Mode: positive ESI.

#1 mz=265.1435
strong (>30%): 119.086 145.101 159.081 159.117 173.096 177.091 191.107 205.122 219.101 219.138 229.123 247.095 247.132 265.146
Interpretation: Neutral losses: H2O to 247.132, 2 H2O to 229.123, CH2O2 to 219.138, C2H6O to 219.101. Tentative formulas, best first: C15H21O4+ 0.95. Assuming C15H21O4+: fragments: 247.132 C15H19O3+, 229.123 C15H17O2+, 219.138 C14H19O2+, 219.101 C13H15O3+, 205.122 C13H17O2+, 191.107 C12H15O2+, 177.091 C11H13O2+, 173.096 C12H13O+, 159.117 C12H15+, 159.081 C11H11O+, 145.101 C11H13+, 119.086 C9H11+. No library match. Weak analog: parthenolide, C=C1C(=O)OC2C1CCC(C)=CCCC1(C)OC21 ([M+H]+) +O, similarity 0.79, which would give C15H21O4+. It comes off at 5 s.

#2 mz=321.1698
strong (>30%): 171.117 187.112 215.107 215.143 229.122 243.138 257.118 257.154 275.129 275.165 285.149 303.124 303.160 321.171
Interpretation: Likely formula C18H24O5 ([M+H]+, ion C18H25O5+). Estimated probability 0.87. It comes off at 6 s.
Assigned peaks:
- 321.171 precursor
- 303.160 C18H23O4+
- 285.149 C18H21O3+
- 275.165 C17H23O3+
- 275.129 C16H19O4+
- 257.154 C17H21O2+
- 257.118 C16H17O3+
- 243.138 C16H19O2+
- 229.122 C15H17O2+
- 215.143 C15H19O+
- 215.107 C14H15O2+
- 187.112 C13H15O+
- 171.117 C13H15+

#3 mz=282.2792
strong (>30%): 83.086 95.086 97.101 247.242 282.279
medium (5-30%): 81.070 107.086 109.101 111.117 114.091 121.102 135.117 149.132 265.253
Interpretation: A weak lead: FA 18:1 amide, C18H35NO, [M+H]+. Estimated probability 0.64. It comes off at 21 s.
Assigned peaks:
- 282.279 precursor
- 265.253 C18H33O+
- 247.242 C18H31+
- 149.132 C11H17+
- 135.117 C10H15+
- 121.102 C9H13+
- 114.091 C6H12NO+
- 111.117 C8H15+
- 109.101 C8H13+
- 107.086 C8H11+
- 97.101 C7H13+
- 95.086 C7H11+
- 83.086 C6H11+
- 81.070 C6H9+

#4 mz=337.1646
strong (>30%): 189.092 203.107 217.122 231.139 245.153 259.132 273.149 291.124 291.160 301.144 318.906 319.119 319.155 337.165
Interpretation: Likely formula C18H24O6 ([M+H]+, ion C18H25O6+). Estimated probability 0.93. It comes off at 22 s.
Assigned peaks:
- 337.165 precursor
- 319.155 C18H23O5+
- 301.144 C18H21O4+
- 291.160 C17H23O4+
- 291.124 C16H19O5+
- 273.149 C17H21O3+
- 259.132 C16H19O3+
- 245.153 C16H21O2+
- 231.139 C15H19O2+
- 217.122 C14H17O2+
- 203.107 C13H15O2+
- 189.092 C12H13O2+

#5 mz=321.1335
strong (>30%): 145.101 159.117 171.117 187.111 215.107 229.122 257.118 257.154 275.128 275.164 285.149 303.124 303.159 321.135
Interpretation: Likely formula C17H20O6 ([M+H]+, ion C17H21O6+). Estimated probability 0.87. It comes off at 25 s.
Assigned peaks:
- 321.135 precursor
- 303.124 C17H19O5+
- 275.128 C16H19O4+
- 257.118 C16H17O3+
- 229.122 C15H17O2+
- 215.107 C14H15O2+
- 187.111 C13H15O+
- 171.117 C13H15+
- 159.117 C12H15+
- 145.101 C11H13+

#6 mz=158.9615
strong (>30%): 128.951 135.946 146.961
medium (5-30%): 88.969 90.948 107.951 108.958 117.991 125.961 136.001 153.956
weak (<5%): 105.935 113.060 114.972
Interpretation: Likely inorganic or metal-containing ion. Estimated probability 0.80. It comes off at 32 s.

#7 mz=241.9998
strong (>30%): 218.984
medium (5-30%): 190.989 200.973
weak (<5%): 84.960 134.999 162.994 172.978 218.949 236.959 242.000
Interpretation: Likely inorganic or metal-containing ion. Estimated probability 0.80. It comes off at 33 s.

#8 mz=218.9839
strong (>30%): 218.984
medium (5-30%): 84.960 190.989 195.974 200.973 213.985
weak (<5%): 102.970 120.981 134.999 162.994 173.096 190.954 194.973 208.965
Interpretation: Likely inorganic or metal-containing ion. A better scan would help confirm this. Estimated probability 0.78. It comes off at 34 s.

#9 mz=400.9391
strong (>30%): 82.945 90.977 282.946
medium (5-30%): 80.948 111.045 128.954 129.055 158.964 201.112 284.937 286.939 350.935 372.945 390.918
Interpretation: Likely inorganic or metal-containing ion. Estimated probability 0.80. It comes off at 34 s.

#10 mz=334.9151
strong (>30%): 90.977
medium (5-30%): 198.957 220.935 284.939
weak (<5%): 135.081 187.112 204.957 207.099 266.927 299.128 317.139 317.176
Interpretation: Likely inorganic or metal-containing ion. Estimated probability 0.80. It comes off at 36 s.

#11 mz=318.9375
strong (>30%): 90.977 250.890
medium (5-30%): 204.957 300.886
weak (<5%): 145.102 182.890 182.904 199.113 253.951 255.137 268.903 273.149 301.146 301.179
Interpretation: Likely inorganic or metal-containing ion. Estimated probability 0.80. It comes off at 36 s.

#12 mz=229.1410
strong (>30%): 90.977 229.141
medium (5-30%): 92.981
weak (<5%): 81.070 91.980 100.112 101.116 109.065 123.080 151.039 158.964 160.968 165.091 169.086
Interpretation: Likely inorganic or metal-containing ion. Estimated probability 0.80. It comes off at 36 s.

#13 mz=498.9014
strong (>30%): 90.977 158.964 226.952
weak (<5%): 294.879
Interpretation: Reads as salt cluster ion (C7H3O10F6Na6+). Estimated probability 0.96. It comes off at 37 s.

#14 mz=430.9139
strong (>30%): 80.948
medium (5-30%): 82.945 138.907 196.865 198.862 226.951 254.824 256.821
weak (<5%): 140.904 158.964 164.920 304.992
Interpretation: Likely inorganic or metal-containing ion. Estimated probability 0.80. It comes off at 37 s.

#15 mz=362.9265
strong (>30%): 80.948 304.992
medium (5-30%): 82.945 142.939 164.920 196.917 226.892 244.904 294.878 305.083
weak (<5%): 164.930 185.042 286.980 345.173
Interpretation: Likely inorganic or metal-containing ion. Estimated probability 0.80. It comes off at 38 s.

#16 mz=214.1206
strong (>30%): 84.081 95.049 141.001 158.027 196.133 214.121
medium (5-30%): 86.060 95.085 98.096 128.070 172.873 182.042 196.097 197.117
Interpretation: The ion is C12H17NNaO+. This ion alone may not settle the call. It comes off at 38 s.

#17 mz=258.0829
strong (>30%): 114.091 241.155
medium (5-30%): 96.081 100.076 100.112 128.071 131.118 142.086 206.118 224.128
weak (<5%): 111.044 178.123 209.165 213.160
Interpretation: By mass alone: 128.071 C6H10NO2+, 96.081 C6H10N+. No confident formula. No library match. It comes off at 39 s.

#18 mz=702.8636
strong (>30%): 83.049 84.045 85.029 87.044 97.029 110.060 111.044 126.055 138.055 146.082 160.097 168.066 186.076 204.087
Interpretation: By mass alone: 168.066 C8H10NO3+, 160.097 C7H14NO3+, 146.082 C6H12NO3+, 138.055 C7H8NO2+, 126.055 C6H8NO2+, 111.044 C6H7O2+, 110.060 C6H8NO+, 97.029 C5H5O2+, 87.044 C4H7O2+, 85.029 C4H5O2+, 84.045 C4H6NO+, 83.049 C5H7O+. No confident formula. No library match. It comes off at 39 s.

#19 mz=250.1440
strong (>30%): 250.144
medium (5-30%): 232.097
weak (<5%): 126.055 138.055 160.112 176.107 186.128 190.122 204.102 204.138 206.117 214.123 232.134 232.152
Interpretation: The ion is C14H20NO3+. Estimated probability 0.95. It comes off at 39 s.
Assigned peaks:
- 250.144 precursor
- 232.134 C14H18NO2+
- 214.123 C14H16NO+
- 204.138 C13H18NO+
- 204.102 C12H14NO2+
- 190.122 C12H16NO+
- 186.128 C13H16N+
- 176.107 C11H14NO+
- 160.112 C11H14N+
- 138.055 C7H8NO2+
- 126.055 C6H8NO2+

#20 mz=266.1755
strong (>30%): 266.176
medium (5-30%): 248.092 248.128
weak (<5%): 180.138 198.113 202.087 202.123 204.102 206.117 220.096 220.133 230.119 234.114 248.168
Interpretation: The ion is C15H24NO3+. A better scan would help confirm this. It comes off at 45 s.

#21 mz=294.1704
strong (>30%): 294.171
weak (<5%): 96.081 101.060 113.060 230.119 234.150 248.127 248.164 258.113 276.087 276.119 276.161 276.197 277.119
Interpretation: Tentative composition C16H24NO4+. A better scan would help confirm this. Estimated probability 0.87. It comes off at 46 s.
Assigned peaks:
- 294.171 precursor
- 248.164 C15H22NO2+
- 234.150 C14H20NO2+
- 230.119 C14H16NO2+
- 113.060 C6H9O2+
- 101.060 C5H9O2+
- 96.081 C6H10N+

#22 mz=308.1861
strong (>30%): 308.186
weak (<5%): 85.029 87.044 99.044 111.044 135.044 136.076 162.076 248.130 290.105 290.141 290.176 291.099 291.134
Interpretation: The ion is C17H26NO4+. A better scan would help confirm this. Estimated probability 0.94. It comes off at 46 s.
Assigned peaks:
- 308.186 precursor
- 290.176 C17H24NO3+
- 162.076 C6H12NO4+
- 136.076 C8H10NO+
- 135.044 C8H7O2+
- 111.044 C6H7O2+
- 99.044 C5H7O2+
- 87.044 C4H7O2+
- 85.029 C4H5O2+

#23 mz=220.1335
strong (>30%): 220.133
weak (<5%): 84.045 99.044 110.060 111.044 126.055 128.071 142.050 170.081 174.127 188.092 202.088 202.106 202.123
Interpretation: Likely formula C13H17NO2 ([M+H]+, ion C13H18NO2+). Estimated probability 0.77. It comes off at 47 s.
Assigned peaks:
- 220.133 precursor
- 202.123 C13H16NO+
- 174.127 C12H16N+
- 128.071 C6H10NO2+
- 126.055 C6H8NO2+
- 111.044 C6H7O2+
- 110.060 C6H8NO+
- 99.044 C5H7O2+
- 84.045 C4H6NO+

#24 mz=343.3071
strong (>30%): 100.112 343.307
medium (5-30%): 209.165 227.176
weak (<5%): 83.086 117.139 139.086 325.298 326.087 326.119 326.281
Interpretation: Tentatively N,N'-bis(6-aminohexyl)hexanediamide, NCCCCCCNC(=O)CCCCC(=O)NCCCCCCN (C18H38N4O2, [M+H]+). Estimated probability 0.58. It comes off at 48 s.
Assigned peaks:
- 343.307 precursor
- 227.176 C12H23N2O2+
- 100.112 C6H14N+
Candidates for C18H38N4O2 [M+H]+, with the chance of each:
- 0.58 N,N'-bis(6-aminohexyl)hexanediamide, NCCCCCCNC(=O)CCCCC(=O)NCCCCCCN
- 0.42 not listed

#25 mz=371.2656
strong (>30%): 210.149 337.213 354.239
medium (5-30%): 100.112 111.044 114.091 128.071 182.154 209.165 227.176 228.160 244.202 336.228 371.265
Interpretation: [M+H]+ of C18H34N4O4, probably N'-[6-[(6-amino-6-oxohexanoyl)amino]hexyl]hexanediamide, NC(=O)CCCCC(=O)NCCCCCCNC(=O)CCCCC(N)=O. Estimated probability 0.75. It comes off at 50 s.
Assigned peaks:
- 371.265 precursor
- 354.239 C18H32N3O4+
- 336.228 C18H30N3O3+
- 244.202 C12H26N3O2+ from *NCCCCCCNC(=O)CCCCC(N)=O
- 228.160 C12H22NO3+
- 227.176 C12H23N2O2+ from *CCCCCCNC(=O)CCCCC(N)=O
- 210.149 C12H20NO2+
- 209.165 C12H21N2O+
- 182.154 C11H20NO+
- 128.071 C6H10NO2+ from *C(=O)CCCCC(N)=O
- 114.091 C6H12NO+
- 111.044 C6H7O2+
- 100.112 C6H14N+
Candidates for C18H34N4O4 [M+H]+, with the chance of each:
- 0.75 N'-[6-[(6-amino-6-oxohexanoyl)amino]hexyl]hexanediamide, NC(=O)CCCCC(=O)NCCCCCCNC(=O)CCCCC(N)=O
- 0.25 not listed

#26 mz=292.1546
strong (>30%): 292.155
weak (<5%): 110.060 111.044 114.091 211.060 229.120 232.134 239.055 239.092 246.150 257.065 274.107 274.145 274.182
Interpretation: The ion is C16H22NO4+. Estimated probability 0.97. It comes off at 51 s.
Assigned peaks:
- 292.155 precursor
- 246.150 C15H20NO2+
- 114.091 C6H12NO+
- 111.044 C6H7O2+
- 110.060 C6H8NO+

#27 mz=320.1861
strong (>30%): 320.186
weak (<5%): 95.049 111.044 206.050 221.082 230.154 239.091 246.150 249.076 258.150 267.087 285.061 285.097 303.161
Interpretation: Tentative composition C18H26NO4+. A better scan would help confirm this. Estimated probability 0.83. It comes off at 52 s.
Assigned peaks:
- 320.186 precursor
- 230.154 C15H20NO+
- 221.082 C12H13O4+
- 111.044 C6H7O2+
- 95.049 C6H7O+

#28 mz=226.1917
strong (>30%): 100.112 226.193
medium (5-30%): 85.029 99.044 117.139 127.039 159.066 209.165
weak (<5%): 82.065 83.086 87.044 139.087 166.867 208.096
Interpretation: Likely formula C12H23N3O ([M+H]+, ion C12H24N3O+). A better scan would help confirm this. Estimated probability 0.82. It comes off at 52 s.
Assigned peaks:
- 226.193 precursor
- 209.165 C12H21N2O+
- 139.087 C7H11N2O+
- 117.139 C6H17N2+
- 100.112 C6H14N+
- 83.086 C6H11+
- 82.065 C5H8N+

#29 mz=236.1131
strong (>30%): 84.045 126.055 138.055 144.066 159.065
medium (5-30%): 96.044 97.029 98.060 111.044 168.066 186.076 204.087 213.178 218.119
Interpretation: [M+H]+ of C9H17NO6; probably Methyl 2-acetamido-2-deoxy-glucopyranoside, COC1OC(CO)C(O)C(O)C1NC(C)=O or a near isomer. Likely class: Organooxygen compounds. Estimated probability 0.76. It comes off at 53 s.
Assigned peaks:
- 204.087 C8H14NO5+
- 186.076 C8H12NO4+
- 168.066 C8H10NO3+
- 159.065 C7H11O4+
- 144.066 C6H10NO3+
- 138.055 C7H8NO2+
- 126.055 C6H8NO2+
- 111.044 C6H7O2+
- 98.060 C5H8NO+
- 97.029 C5H5O2+
- 96.044 C5H6NO+
- 84.045 C4H6NO+

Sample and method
Source given for the study: environmental samples
Acquired on: Q Exactive
Study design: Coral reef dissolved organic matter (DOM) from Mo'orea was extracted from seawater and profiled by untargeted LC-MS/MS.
Setting: coral reef, Mo'orea
Material: seawater DOM (PPL extract)
Method: Q Exactive LC-MS/MS, PPL extract
Project: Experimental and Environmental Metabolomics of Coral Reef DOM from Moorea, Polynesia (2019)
